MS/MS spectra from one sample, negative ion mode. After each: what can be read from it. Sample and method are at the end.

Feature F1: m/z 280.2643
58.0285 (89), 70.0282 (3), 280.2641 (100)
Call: Ion C18H34NO-, likely [M-H]- of C18H35NO; structure open. Retention 3.0 min. Energy setting: 35.

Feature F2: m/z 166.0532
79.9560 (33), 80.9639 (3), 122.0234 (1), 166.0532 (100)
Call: Likely inorganic or metal-containing ion. A better scan would help confirm this. Retention 2.9 min. Energy setting: 35.

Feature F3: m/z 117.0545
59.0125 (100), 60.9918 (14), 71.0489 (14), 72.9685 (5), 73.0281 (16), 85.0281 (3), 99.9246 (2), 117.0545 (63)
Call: Mass differences fit CH2O2 to 71.0489, C4H8 to 60.9918. Formula: undetermined. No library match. Retention 2.9 min. Energy setting: 35.

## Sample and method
Organism or sample type: Mus musculus
Instrument: Thermo Q Exactive Orbitrap
Preparation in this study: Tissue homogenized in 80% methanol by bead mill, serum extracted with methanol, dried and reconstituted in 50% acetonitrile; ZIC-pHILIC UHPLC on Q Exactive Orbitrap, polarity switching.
Time: embryonic day 12
Genotype: Akita diabetic dam
Health: diabetic pregnancy (hyperglycemic)
Treatment: 13C-glucose infusion of dam for 3 hours
Material: fetal heart
Study: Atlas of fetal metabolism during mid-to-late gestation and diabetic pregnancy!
